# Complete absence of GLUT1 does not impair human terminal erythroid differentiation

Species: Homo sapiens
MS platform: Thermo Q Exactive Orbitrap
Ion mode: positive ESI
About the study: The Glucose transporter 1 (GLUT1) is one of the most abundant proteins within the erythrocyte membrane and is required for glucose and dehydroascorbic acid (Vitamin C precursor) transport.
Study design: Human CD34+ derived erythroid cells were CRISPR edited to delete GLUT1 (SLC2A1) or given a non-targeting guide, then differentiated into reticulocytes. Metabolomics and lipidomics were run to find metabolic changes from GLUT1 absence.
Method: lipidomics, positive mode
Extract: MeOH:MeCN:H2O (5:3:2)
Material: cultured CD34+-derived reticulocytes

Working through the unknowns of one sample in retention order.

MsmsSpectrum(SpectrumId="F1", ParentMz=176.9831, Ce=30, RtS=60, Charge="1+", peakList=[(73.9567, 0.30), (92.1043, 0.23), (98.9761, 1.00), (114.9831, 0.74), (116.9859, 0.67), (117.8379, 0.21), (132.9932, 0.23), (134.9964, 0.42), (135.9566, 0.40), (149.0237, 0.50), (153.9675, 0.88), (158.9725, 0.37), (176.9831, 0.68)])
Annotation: Reads as inorganic or metal-containing ion. The spectrum may be mixed.

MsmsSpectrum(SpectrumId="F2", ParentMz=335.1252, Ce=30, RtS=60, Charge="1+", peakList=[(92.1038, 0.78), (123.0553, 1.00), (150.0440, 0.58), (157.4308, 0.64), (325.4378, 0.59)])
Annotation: The ion is C19H20NaO4+. This ion alone may not settle the call. Much of the strong signal is not assigned to this ion.

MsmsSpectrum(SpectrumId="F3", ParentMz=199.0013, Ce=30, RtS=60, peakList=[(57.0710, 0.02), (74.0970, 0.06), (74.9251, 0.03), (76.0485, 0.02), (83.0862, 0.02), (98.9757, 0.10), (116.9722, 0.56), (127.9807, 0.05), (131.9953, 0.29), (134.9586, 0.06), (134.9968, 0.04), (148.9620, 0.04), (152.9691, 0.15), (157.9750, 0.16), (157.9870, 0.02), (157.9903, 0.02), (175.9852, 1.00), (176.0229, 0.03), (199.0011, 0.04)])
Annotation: Reads as inorganic or metal-containing ion.

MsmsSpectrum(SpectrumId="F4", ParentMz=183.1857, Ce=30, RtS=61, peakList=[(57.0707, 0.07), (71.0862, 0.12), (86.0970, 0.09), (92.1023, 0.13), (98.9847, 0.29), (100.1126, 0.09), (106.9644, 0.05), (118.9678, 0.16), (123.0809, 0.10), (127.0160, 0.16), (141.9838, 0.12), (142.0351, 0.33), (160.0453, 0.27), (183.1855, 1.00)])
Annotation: Tentative composition C11H23N2+. This spectrum alone may not be enough to confirm it. Much of the strong signal is not assigned to this ion. The spectrum may be mixed.

MsmsSpectrum(SpectrumId="F5", ParentMz=358.2012, Ce=30, RtS=62, Charge="1+", peakList=[(53.6333, 0.09), (59.2384, 0.12), (59.6984, 0.08), (64.8186, 0.09), (78.2077, 0.10), (80.3174, 0.10), (83.2753, 0.10), (112.5859, 0.11), (135.0809, 0.14, "C9H11O+"), (161.0964, 0.14, "C11H13O+"), (191.1067, 1.00, "C12H15O2+ (piece *C(C)(C)c1ccc(OCC2CO2)cc1)"), (264.4378, 0.11)])
Annotation: Best structure, with high confidence: Bisphenol A diglycidyl ether, CC(C)(c1ccc(OCC2CO2)cc1)c1ccc(OCC2CO2)cc1 (C21H24O4, [M+NH4]+).
Candidates for C21H24O4 [M+NH4]+, with the chance of each: Bisphenol A diglycidyl ether, CC(C)(c1ccc(OCC2CO2)cc1)c1ccc(OCC2CO2)cc1 (0.90); not listed (0.10)

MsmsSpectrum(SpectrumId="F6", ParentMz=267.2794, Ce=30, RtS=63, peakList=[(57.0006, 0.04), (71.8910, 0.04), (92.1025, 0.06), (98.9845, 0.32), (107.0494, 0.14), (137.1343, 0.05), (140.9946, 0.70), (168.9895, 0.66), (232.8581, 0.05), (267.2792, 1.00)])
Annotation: Tentative composition C17H35N2+. This ion alone may not settle the call. Much of the strong signal is not assigned to this ion. The spectrum may be mixed.

MsmsSpectrum(SpectrumId="F7", ParentMz=257.2335, Ce=30, RtS=64, Charge="1+", peakList=[(53.0618, 0.26), (77.9093, 0.37), (84.0816, 0.63, "C5H10N+"), (92.1000, 0.35), (92.1048, 0.56), (100.0763, 0.98, "C5H10NO+"), (169.1338, 1.00, "C9H17N2O+"), (183.1778, 0.30), (185.8730, 0.34), (218.1281, 0.39)])
Annotation: The ion is C13H29N4O+. This scan alone may not settle the call.

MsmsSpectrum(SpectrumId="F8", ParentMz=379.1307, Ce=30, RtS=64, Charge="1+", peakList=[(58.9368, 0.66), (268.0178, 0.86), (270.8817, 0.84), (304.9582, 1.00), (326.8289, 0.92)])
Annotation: The ion is C21H24KO4+. This ion alone may not settle the call. Much of the strong signal is not assigned to this ion.
